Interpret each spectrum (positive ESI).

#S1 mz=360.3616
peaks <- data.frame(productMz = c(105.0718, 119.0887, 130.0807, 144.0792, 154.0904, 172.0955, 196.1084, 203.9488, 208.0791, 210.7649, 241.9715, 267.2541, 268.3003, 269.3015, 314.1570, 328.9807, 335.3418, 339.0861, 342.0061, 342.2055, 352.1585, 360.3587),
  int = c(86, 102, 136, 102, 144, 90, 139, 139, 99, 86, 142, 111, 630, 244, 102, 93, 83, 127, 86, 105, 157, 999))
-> [M]+ of C25H46N; a weak lead is Cetalkonium, CCCCCCCCCCCCCCCC[N+](C)(C)Cc1ccccc1 or something close to it. Retention time: 10.6 min. Collision energy 15.

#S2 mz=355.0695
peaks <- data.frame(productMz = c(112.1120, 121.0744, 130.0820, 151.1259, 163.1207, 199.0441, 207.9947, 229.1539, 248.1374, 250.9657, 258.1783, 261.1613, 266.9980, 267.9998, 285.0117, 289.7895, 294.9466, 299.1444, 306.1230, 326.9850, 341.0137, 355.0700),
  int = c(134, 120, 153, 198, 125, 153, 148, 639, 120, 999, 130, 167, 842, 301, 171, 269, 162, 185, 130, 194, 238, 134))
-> Small ions: 112.1120 C7H14N+. Retention time: 11.1 min. Collision energy 15.

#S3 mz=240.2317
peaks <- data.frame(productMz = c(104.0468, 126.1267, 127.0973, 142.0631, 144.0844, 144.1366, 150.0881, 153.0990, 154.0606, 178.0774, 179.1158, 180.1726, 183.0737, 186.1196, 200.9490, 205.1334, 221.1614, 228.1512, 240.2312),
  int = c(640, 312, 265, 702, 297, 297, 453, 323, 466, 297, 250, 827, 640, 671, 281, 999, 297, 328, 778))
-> No confident match or formula. Retention time: 7.3 min. Collision energy 15.

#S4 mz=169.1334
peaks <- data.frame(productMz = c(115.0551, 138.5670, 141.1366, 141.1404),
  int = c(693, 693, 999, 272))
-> Tentative composition C9H17N2O+. Some main peaks are unassigned, so the spectrum may be mixed. Retention time: 6.8 min. Collision energy 15.

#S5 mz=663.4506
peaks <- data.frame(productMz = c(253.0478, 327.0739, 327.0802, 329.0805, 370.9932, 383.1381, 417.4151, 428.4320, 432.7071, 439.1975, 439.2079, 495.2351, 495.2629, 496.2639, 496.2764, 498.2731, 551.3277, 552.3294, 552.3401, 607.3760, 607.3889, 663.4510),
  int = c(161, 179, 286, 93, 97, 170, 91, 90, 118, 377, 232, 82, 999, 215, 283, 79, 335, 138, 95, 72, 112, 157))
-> Tentative composition C42H64O4P+. The call may need more than this one scan. Retention time: 10.6 min. Collision energy 15.

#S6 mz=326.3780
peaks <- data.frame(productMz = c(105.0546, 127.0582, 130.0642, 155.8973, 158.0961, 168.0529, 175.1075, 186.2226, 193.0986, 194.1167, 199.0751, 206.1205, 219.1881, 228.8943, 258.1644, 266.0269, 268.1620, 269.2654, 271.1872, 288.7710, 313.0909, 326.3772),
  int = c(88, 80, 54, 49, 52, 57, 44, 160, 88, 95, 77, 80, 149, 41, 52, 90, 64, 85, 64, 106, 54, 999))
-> Tentative composition C22H48N+. Retention time: 5.4 min. Collision energy 15.

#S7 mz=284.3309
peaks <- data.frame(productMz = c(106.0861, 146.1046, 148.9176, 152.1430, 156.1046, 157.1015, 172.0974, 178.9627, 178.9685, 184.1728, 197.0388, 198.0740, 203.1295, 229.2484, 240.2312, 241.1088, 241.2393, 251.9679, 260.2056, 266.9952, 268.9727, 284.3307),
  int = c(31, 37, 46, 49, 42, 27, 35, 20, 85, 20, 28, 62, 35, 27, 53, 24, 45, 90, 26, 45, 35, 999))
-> Unassigned. Retention time: 2.7 min. Collision energy 15.

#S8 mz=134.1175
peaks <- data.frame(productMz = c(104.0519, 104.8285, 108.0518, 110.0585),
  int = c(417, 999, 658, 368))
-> Tentative composition C6H16NO2+. Some main peaks are unassigned, so the spectrum may be mixed. Retention time: 4.9 min. Collision energy 15.

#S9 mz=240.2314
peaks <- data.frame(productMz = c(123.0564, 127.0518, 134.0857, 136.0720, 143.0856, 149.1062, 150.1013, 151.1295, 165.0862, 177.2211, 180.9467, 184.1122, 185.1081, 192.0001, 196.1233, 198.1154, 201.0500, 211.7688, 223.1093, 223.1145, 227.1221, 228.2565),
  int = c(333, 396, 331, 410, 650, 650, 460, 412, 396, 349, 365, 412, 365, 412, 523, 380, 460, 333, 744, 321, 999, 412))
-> No confident match or formula. Retention time: 8.6 min. Collision energy 15.

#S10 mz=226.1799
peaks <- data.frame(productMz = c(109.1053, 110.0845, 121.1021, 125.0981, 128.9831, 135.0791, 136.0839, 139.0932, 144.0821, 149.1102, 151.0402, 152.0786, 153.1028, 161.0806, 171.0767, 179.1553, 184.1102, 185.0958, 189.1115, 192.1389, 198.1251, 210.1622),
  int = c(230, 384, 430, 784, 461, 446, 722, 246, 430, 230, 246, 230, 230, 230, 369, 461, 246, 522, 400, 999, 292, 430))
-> Tentative composition C13H24NO2+. Some main peaks are unassigned, so the spectrum may be mixed. Retention time: 3.6 min. Collision energy 15.

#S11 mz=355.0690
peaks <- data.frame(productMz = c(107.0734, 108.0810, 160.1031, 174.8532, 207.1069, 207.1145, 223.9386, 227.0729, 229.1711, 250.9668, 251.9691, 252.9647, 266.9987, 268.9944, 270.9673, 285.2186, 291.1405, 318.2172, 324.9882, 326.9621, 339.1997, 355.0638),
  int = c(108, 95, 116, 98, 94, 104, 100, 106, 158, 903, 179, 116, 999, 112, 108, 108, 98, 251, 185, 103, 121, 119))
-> Small ions: 108.0810 C7H10N+. Retention time: 8.5 min. Collision energy 15.

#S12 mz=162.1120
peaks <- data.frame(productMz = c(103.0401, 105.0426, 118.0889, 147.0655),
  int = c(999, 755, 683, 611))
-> The ion is C7H16NO3+. A better scan would help confirm this. Retention time: 9.8 min. Collision energy 15.

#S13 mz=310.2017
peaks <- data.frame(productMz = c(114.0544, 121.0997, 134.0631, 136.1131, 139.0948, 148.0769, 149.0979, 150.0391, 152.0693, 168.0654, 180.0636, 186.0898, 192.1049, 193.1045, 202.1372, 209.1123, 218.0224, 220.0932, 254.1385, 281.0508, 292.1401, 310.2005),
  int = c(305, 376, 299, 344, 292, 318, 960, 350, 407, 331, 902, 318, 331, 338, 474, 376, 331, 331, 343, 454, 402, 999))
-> Losses from the precursor: C4H8 to 254.1385. Small ions: 168.0654 C8H10NO3+, 114.0544 C5H8NO2+. Retention time: 10.9 min. Collision energy 15.

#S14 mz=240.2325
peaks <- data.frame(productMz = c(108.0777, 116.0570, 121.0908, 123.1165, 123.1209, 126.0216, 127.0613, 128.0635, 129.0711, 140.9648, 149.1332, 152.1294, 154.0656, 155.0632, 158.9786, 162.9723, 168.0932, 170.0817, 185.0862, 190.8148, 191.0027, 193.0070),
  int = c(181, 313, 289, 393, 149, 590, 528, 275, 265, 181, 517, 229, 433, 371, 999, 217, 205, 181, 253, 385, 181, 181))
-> Small ions: 123.1165 C9H15+. Retention time: 3.5 min. Collision energy 15.

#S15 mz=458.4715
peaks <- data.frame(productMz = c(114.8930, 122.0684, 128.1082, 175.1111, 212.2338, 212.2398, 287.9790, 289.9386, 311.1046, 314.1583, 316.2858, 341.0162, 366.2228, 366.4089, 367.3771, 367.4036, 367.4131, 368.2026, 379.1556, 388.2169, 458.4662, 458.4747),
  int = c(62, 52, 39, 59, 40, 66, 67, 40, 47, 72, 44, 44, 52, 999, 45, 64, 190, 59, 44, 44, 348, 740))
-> [M]+ of C32H60N; a weak lead is benzyl-didodecyl-methylazanium, CCCCCCCCCCCC[N+](C)(CCCCCCCCCCCC)Cc1ccccc1 or something close to it. Retention time: 4.6 min. Collision energy 15.
Ranked candidates for C32H60N [M]+: benzyl-didodecyl-methylazanium, CCCCCCCCCCCC[N+](C)(CCCCCCCCCCCC)Cc1ccccc1, p=51%; none of these, p=49%
Assigned peaks: m/z 366.4089 C25H52N+; m/z 458.4747 precursor

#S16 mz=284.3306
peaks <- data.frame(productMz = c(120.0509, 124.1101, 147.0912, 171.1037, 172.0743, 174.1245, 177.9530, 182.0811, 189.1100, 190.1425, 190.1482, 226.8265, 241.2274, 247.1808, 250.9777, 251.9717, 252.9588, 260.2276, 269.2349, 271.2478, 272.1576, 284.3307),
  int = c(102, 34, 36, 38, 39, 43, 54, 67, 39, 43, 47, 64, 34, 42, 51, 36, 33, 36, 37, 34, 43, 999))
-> Tentative composition C19H42N+. Retention time: 6.0 min. Collision energy 15.

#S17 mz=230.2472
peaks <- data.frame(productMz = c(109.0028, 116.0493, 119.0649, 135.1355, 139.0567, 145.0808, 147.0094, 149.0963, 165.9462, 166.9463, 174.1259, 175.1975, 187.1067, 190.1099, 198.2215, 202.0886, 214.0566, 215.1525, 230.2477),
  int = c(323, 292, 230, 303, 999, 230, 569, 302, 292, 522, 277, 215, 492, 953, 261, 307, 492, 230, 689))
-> Losses from the precursor: CH4O to 198.2215. Retention time: 3.3 min. Collision energy 15.

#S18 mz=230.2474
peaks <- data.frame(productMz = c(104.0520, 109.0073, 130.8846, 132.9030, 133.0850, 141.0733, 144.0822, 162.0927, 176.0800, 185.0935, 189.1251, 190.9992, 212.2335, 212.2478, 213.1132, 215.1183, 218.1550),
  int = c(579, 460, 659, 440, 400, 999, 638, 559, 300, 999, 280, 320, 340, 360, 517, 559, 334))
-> Tentative composition C14H32NO+. Some main peaks are unassigned, so the spectrum may be mixed. Retention time: 4.4 min. Collision energy 15.

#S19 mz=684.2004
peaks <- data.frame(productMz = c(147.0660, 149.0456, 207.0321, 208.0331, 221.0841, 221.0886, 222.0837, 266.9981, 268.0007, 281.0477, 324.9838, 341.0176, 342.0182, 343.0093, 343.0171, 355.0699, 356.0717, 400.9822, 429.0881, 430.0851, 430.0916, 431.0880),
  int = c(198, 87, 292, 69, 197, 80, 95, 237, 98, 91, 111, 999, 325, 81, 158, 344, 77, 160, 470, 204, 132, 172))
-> Reads as siloxane background ion. Retention time: 10.7 min. Collision energy 15.

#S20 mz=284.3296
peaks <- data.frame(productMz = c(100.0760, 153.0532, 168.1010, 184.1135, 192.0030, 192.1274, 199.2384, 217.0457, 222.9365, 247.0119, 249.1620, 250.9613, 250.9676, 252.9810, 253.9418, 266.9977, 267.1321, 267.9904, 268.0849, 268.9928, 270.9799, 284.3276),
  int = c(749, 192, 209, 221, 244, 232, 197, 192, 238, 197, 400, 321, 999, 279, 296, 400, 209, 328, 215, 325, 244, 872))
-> No annotation. The spectrum may be mixed. Retention time: 9.0 min. Collision energy 15.

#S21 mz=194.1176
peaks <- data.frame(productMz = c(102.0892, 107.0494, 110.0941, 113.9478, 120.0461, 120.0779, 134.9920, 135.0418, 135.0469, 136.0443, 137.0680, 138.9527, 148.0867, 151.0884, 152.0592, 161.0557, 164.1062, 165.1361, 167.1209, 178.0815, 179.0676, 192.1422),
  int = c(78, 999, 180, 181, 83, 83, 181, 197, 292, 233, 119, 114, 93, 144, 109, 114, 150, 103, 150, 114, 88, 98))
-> Tentative composition C11H16NO2+. Some main peaks are unassigned, so the spectrum may be mixed. The spectrum may be mixed. Retention time: 8.3 min. Collision energy 15.

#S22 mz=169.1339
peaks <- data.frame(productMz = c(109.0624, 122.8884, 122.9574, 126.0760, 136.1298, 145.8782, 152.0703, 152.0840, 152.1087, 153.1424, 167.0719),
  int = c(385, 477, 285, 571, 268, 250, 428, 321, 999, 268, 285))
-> Losses from the precursor: NH3 to 152.1087. Retention time: 10.8 min. Collision energy 15.

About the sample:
Instrument: Waters SYNAPT G2-S
